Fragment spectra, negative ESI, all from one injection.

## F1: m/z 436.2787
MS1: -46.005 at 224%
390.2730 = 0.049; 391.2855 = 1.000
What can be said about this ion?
Ion formula probably C25H39O6-. What was isolated is the M+1 isotope of that ion. Eluted at 13.2 min. Collision energy 30.

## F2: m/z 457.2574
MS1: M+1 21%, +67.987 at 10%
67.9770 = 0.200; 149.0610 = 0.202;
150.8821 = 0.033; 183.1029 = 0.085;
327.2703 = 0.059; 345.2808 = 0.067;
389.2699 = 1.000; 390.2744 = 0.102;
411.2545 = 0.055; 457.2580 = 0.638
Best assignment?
Ion formula probably C25H38NaO6-. Another ion of the same compound would help confirm this. Eluted at 13.2 min. Collision energy 30.
Peak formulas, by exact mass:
149.0610 = C9H9O2-
183.1029 = C10H15O3-
345.2808 = C23H37O2- (C2HNaO4 lost)
389.2699 = C24H37O4- (CHNaO2 lost)
457.2580 = precursor

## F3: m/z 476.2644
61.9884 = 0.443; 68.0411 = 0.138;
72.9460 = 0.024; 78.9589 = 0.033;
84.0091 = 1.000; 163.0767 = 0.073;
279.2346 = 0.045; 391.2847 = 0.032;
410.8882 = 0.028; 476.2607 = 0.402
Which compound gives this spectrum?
Ion formula probably C24H39NNaO7-. Another ion of the same compound would help confirm this. The spectrum may be mixed. Eluted at 13.2 min. Collision energy 30.
Peak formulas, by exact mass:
84.0091 = C3H2NO2-
163.0767 = C10H11O2-
476.2607 = precursor

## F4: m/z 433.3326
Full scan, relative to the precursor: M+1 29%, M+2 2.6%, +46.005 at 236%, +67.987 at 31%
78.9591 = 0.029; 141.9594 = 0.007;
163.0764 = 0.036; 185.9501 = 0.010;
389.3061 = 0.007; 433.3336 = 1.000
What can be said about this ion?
Ion C27H45O4-, likely [M-H]- of C27H46O4; structure open. Eluted at 13.2 min. Collision energy 30.

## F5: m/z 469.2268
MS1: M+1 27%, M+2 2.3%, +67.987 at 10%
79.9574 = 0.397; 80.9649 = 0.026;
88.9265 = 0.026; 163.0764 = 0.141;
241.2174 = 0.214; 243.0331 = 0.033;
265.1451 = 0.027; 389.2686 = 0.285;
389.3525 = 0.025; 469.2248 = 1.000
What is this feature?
Precursor loses SO3 to 389.2686. Candidate ion formulas, none certain: C24H37O7S- (score 0.60, explains 67%). If right, neutral C24H38O7S, [M-H]-. Assuming C24H37O7S-: assigned ions: 389.2686 C24H37O4-, 265.1451 C15H21O4-, 243.0331 C10H11O5S-, 241.2174 C15H29O2-, 163.0764 C10H11O2-, 80.9649 HO3S-. Eluted at 13.2 min. Collision energy 30.

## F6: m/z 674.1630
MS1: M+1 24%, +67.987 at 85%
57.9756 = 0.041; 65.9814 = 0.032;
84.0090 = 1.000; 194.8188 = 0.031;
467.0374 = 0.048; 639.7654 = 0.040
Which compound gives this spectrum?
Candidate ion formulas, none certain: C43H29FNO2S2- (score 0.12, explains 81%); C40H27F3NO4S- (score 0.10, explains 81%); C43H26F2NO3S- (score 0.09, explains 81%). Eluted at 13.5 min. Collision energy 30.

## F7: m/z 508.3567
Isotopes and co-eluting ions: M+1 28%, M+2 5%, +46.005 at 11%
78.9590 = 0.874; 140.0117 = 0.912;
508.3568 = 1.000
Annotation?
[M-H]- of C29H52NO4P; best candidate, uncertain: CC(C)CCCC(C)C1CCC2C3CC=C4CC(OP(=O)(O)OCCN)CCC4(C)C3CCC12C. Eluted at 13.5 min. Collision energy 30.
Peak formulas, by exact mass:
78.9590 = O3P-
140.0117 = C2H7NO4P-
508.3568 = precursor
Structure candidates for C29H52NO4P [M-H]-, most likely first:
0.56 CC(C)CCCC(C)C1CCC2C3CC=C4CC(OP(=O)(O)OCCN)CCC4(C)C3CCC12C
0.44 not listed

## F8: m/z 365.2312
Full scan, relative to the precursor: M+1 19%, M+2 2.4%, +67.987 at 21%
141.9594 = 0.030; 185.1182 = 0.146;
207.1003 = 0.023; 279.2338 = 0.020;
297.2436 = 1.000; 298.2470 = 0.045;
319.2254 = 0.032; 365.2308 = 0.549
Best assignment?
Ion formula probably C19H34NaO5-. Another ion of the same compound would help confirm this. Eluted at 13.6 min. Collision energy 30.
Peak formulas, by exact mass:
185.1182 = C10H17O3- (C9H17NaO2 lost)
297.2436 = C18H33O3- (CHNaO2 lost)
365.2308 = precursor

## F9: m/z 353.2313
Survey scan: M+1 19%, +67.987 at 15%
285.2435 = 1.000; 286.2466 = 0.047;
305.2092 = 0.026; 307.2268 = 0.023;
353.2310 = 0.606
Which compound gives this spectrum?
[M-H+HCOONa]- of C17H34O3; a weak lead is 10-hydroxyheptadecanoic acid, CCCCCCCC(O)CCCCCCCCC(=O)O or something close to it. Another ion of the same compound would help confirm this. Eluted at 13.6 min. Collision energy 30.
Peak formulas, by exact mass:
285.2435 = C17H33O3- (CHNaO2 lost)
353.2310 = precursor

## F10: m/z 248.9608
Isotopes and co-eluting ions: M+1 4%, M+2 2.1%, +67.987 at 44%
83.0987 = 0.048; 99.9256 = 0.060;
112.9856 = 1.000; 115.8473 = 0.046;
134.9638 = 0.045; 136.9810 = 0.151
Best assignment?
Reads as inorganic or metal-containing ion. Eluted at 13.7 min. Collision energy 30.

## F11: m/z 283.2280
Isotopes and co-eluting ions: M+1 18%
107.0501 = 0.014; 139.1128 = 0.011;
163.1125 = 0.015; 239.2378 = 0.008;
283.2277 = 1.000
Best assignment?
Ion formula C17H31O3-; adduct and structure open. Eluted at 13.8 min. Collision energy 30.
Peak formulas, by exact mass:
107.0501 = C7H7O- (C10H24O2 lost)
139.1128 = C9H15O- (C8H16O2 lost)
239.2378 = C16H31O- (CO2 lost)
283.2277 = precursor
Structure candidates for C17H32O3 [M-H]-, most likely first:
0.09 3-oxo-heptadecanoic acid, CCCCCCCCCCCCCCC(=O)CC(=O)O
0.07 10-oxoheptadecanoic acid, CCCCCCCC(=O)CCCCCCCCC(=O)O (in silico)
0.84 not listed

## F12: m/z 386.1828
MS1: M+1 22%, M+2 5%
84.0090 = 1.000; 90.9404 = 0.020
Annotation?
Ion formula probably C18H28NO8-. This scan alone may not settle the call. Eluted at 13.9 min. Collision energy 30.
Peak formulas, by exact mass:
84.0090 = C3H2NO2-

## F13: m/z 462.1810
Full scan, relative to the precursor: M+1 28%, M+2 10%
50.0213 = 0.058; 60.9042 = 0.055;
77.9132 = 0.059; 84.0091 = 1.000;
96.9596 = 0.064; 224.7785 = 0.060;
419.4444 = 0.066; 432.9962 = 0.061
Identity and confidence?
Candidate ion formulas, none certain: C20H32NO9S- (score 0.72, explains 46%). If right, neutral C20H33NO9S, [M-H]-. Assuming C20H32NO9S-: fragments: 96.9596 HO4S-, 84.0091 C3H2NO2-. Eluted at 13.9 min. Collision energy 30.

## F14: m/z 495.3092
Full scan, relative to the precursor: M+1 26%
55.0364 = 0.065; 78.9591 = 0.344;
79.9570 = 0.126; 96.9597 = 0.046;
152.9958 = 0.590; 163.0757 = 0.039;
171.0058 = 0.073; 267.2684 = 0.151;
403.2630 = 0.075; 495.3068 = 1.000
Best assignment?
A weak lead: LPG O-18:1, C24H49O8P, [M-H]-. Eluted at 14.0 min. Collision energy 30.
Peak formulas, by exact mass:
78.9591 = O3P-
152.9958 = C3H6O5P-
163.0757 = C10H11O2-
171.0058 = C3H8O6P-
267.2684 = C18H35O-
495.3068 = precursor

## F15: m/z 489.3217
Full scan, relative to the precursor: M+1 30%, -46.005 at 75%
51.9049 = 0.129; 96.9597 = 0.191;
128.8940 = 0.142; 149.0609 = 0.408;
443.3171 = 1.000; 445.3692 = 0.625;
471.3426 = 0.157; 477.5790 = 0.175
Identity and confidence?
Ion formula probably C29H45O6-. Eluted at 14.0 min. Collision energy 30.

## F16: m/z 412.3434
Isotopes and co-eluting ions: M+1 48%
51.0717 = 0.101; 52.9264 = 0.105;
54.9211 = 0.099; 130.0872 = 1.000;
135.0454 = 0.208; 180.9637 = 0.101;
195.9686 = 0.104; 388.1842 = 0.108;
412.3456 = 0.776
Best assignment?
Candidate ion formulas, none certain: C24H46NO4- (score 0.74, explains 43%). If right, neutral C24H47NO4, [M-H]-. Assuming C24H46NO4-: assigned ions: 135.0454 C8H7O2-, 130.0872 C6H12NO2-. Eluted at 14.0 min. Collision energy 30.

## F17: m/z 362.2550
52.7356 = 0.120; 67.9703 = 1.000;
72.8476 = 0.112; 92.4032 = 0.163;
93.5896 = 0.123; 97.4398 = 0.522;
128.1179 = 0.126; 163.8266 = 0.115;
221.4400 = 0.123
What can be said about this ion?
Ion formula C18H36NO6-; adduct and structure open. This scan alone may not settle the call. Some main peaks are unassigned, so the spectrum may be mixed. Eluted at 14.0 min. Collision energy 30.

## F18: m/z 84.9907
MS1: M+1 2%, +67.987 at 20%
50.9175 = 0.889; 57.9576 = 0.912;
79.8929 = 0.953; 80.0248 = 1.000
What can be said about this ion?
Reads as inorganic or metal-containing ion. Eluted at 14.0 min. Collision energy 30.

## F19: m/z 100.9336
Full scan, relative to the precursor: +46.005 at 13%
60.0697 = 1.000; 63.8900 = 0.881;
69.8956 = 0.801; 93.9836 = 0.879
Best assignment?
Reads as inorganic or metal-containing ion. Eluted at 14.1 min. Collision energy 30.

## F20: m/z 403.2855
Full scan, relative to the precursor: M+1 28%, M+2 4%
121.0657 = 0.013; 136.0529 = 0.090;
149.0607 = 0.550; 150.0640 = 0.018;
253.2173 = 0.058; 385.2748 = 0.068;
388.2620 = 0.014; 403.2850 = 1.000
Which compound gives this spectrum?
[M-H]- of C25H40O4; a weak lead is 11'-Carboxy-gamma-chromanol, Cc1c(O)cc2c(c1C)OC(C)(CCCC(C)CCCC(C)CCC(=O)O)CC2 or something close to it. Class: Prenol lipids. Eluted at 14.2 min. Collision energy 30.
Peak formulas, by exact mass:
136.0529 = C8H8O2-•
149.0607 = C9H9O2-
253.2173 = C16H29O2- (C9H10O2 lost)
385.2748 = C25H37O3- (H2O lost)
403.2850 = precursor
Structure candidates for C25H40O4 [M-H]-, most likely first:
0.67 11'-Carboxy-gamma-chromanol, Cc1c(O)cc2c(c1C)OC(C)(CCCC(C)CCCC(C)CCC(=O)O)CC2
0.03 Cc1cc(O)c(C)c2c1OC(C)(CCCC(C)CCCC(C)CCC(=O)O)CC2 (in silico)
0.30 not listed

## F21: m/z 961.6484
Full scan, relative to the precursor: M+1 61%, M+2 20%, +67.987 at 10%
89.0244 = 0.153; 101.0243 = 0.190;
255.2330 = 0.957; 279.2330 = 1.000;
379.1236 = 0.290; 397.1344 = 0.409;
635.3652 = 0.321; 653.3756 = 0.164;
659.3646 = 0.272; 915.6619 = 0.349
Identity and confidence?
No confident match or formula. Eluted at 14.3 min. Collision energy 30.

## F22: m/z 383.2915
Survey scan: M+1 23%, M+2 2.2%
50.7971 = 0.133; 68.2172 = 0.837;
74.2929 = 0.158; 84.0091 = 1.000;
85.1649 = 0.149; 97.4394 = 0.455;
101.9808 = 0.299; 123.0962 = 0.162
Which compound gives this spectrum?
Ion formula probably C21H39N2O4-. Some main peaks are unassigned, so the spectrum may be mixed. Eluted at 14.4 min. Collision energy 30.

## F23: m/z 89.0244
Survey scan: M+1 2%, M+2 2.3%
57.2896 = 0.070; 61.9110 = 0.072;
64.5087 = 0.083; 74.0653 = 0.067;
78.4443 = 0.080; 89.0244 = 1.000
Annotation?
Ion formula probably C3H5O3-. Possibly formed in the source. Eluted at 14.5 min. Collision energy 30.

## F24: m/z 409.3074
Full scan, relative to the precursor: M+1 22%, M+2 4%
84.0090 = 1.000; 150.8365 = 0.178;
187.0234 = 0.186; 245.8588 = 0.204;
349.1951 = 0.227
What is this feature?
Candidate ion formulas, none certain: C23H41N2O4- (score 0.19, explains 36%). Eluted at 14.6 min. Collision energy 30.

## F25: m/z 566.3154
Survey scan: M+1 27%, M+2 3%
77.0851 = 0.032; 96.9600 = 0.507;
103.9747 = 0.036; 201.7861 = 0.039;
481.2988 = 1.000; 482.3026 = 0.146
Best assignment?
Candidate ion formulas, none certain: C30H48NO7S- (score 0.76, explains 86%). If right, neutral C30H49NO7S, [M-H]-. Assuming C30H48NO7S-: fragments: 481.2988 C27H45O5S-, 96.9600 HO4S-. Eluted at 14.6 min. Collision energy 30.

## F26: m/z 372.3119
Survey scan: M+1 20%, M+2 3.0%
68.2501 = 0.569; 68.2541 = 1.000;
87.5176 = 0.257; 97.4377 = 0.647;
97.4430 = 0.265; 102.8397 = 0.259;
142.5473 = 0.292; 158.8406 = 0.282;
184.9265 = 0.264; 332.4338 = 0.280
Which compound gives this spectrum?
Ion formula probably C21H42NO4-. This scan alone may not settle the call. Some main peaks are unassigned, so the spectrum may be mixed. Eluted at 15.2 min. Collision energy 30.

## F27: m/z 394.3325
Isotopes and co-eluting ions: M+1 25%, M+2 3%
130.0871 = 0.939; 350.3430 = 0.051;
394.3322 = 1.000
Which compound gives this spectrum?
A weak lead: FA 18:1 amide of leucine, C24H45NO3, [M-H]-. Eluted at 15.2 min. Collision energy 30.
Peak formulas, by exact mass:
130.0871 = C6H12NO2-
350.3430 = C23H44NO- (CO2 lost)
394.3322 = precursor

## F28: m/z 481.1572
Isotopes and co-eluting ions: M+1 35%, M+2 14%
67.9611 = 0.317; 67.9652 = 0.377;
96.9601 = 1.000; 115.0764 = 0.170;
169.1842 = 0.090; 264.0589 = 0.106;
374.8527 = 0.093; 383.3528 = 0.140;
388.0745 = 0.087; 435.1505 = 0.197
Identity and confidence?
Precursor loses CH2O2 to 435.1505. Eluted at 15.3 min. Collision energy 30.

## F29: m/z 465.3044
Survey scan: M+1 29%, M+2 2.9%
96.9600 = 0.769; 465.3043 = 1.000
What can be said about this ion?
Likely cholesterol sulfate, CC(C)CCCC(C)C1CCC2C3CC=C4CC(OS(=O)(=O)O)CCC4(C)C3CCC12C or a close isomer (C27H46O4S, [M-H]-). This scan alone may not settle the call. Eluted at 15.6 min. Collision energy 30.
Peak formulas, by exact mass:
96.9600 = HO4S-
465.3043 = precursor
Structure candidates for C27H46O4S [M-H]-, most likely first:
0.37 cholesterol sulfate, CC(C)CCCC(C)C1CCC2C3CC=C4CC(OS(=O)(=O)O)CCC4(C)C3CCC12C
0.09 CC(CCC(C)(C)C)C1CCC2C3CC=C4CC(OS(=O)(=O)O)CCC4(C)C3CCC12C
0.06 CC(C)CCCC(C)C1CC2C3CC=C4CC(OS(=O)(=O)O)CCC4(C)C3CCC2(C)C1
0.04 5a-cholest-7-en-3b-ol sulfate, CC(C)CCCC(C)C1CCC2C3=CCC4CC(OS(=O)(=O)O)CCC4(C)C3CCC21C
0.44 not listed

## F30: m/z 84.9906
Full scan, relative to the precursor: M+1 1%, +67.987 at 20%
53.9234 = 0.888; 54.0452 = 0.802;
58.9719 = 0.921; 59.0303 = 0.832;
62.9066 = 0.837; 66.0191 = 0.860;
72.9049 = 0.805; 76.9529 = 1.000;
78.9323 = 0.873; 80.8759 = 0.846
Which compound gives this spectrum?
Reads as inorganic or metal-containing ion. Eluted at 17.0 min. Collision energy 30.

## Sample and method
Acquired on: Thermo Scientific Q Exactive Plus
Repository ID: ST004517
